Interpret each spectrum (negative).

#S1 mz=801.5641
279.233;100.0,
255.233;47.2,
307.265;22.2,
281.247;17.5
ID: Ion formula probably C44H82O10P-. Energy setting: 27.5.
Annotated peaks: 307.265 C20H35O2-; 281.247 C18H33O2-; 279.233 C18H31O2-; 255.233 C16H31O2-

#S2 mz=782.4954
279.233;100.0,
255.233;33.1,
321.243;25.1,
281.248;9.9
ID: Probably PS 36:4, C42H74NO10P, as [M-H]-. Estimated probability 0.82. Energy setting: 27.5.
Annotated peaks: 321.243 C20H33O3-; 281.248 C18H33O2-; 279.233 C18H31O2-; 255.233 C16H31O2-

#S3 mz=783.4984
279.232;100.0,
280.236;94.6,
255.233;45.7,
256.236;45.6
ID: Probably PS 36:4, C42H74NO10P, as [M-H]-. What was isolated is the M+1 isotope of that ion. Estimated probability 0.75. Energy setting: 27.5.

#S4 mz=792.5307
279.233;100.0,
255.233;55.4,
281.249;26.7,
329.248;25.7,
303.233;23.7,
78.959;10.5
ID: Tentatively the lipid PC 34:2 (C42H80NO8P, [M+Cl]-). Estimated probability 0.53. Energy setting: 27.5.
Annotated peaks: 329.248 C22H33O2-; 303.233 C20H31O2-; 281.249 C18H33O2-; 279.233 C18H31O2-; 255.233 C16H31O2-

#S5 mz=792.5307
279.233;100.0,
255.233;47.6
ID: Tentatively the lipid PC 34:2 (C42H80NO8P, [M+Cl]-). Estimated probability 0.56. Energy setting: 27.5.
Annotated peaks: 279.233 C18H31O2-; 255.233 C16H31O2-

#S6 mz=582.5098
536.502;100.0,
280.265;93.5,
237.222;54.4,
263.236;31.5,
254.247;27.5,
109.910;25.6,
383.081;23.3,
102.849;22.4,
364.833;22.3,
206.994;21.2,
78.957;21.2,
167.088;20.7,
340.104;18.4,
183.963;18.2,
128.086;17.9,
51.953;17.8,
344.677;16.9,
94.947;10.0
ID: The ion is C35H68NO5-. Energy setting: 27.5.

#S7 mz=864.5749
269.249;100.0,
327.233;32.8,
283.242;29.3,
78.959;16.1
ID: Ion formula probably C48H83NO10P-. Energy setting: 27.5.
Annotated peaks: 327.233 C22H31O2-; 283.242 C21H31-; 269.249 C17H33O2-; 78.959 O3P-

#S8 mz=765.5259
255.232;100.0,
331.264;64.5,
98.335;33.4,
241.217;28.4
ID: [M-H]- of PE 38:5, C43H76NO8P. What was isolated is the M+1 isotope of that ion. Estimated probability 0.91. Energy setting: 27.5.

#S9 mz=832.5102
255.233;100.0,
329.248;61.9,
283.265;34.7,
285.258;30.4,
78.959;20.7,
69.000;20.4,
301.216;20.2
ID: Probably PE 38:5, C43H76NO8P, as [M-H+HCOONa]-. Another ion of the same compound would help confirm this. Estimated probability 0.78. Energy setting: 27.5.
Annotated peaks: 329.248 C22H33O2-; 301.216 C20H29O2-; 285.258 C21H33-; 283.265 C18H35O2-; 255.233 C16H31O2-; 78.959 O3P-

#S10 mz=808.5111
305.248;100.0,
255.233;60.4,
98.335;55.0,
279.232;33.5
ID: Tentatively the lipid PE 36:3 (C41H76NO8P, [M-H+HCOONa]-). Another ion of the same compound would help confirm this. Estimated probability 0.62. Energy setting: 27.5.
Annotated peaks: 305.248 C20H33O2-; 279.232 C18H31O2-; 255.233 C16H31O2-

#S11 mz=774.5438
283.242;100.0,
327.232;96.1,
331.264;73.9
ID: Ion C45H77NO7P-, likely [M-H]- of C45H78NO7P; structure open. Estimated probability 0.89. Energy setting: 27.5.
Annotated peaks: 331.264 C22H35O2-; 327.232 C22H31O2-; 283.242 C21H31-

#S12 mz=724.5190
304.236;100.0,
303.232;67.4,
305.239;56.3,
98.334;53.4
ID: The ion is C41H73NO7P-. What was isolated is the M+2 isotope of that ion. Energy setting: 27.5.

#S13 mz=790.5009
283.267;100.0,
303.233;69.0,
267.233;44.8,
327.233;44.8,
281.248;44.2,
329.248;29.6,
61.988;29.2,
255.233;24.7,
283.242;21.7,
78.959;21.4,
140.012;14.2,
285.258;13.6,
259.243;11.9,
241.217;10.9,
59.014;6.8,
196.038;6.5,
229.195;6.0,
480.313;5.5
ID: Ion formula probably C42H74NNaO9P-. Another ion of the same compound would help confirm this. Estimated probability 0.71. Energy setting: 27.5.
Annotated peaks: 329.248 C22H33O2-; 327.233 C22H31O2-; 303.233 C20H31O2-; 285.258 C21H33-; 281.248 C18H33O2-; 267.233 C17H31O2-; 259.243 C19H31-; 255.233 C16H31O2-; 241.217 C15H29O2-; 78.959 O3P-; 59.014 C2H3O2-

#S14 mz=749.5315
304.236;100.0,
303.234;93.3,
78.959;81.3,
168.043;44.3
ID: The ion is C43H75NO7P-. What was isolated is the M+1 isotope of that ion. Estimated probability 0.95. Energy setting: 27.5.

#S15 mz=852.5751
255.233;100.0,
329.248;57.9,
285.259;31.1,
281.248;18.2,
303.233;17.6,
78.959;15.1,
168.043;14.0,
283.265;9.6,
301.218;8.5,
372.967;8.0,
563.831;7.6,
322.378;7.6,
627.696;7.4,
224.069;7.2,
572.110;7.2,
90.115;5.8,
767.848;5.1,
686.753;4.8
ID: Tentatively the lipid PC 38:5 (C46H82NO8P, [M+HCOO]-). Estimated probability 0.57. Energy setting: 27.5.
Annotated peaks: 329.248 C22H33O2-; 303.233 C20H31O2-; 301.218 C20H29O2-; 285.259 C21H33-; 283.265 C18H35O2-; 281.248 C18H33O2-; 255.233 C16H31O2-; 224.069 C7H15NO5P-; 168.043 C4H11NO4P-; 78.959 O3P-
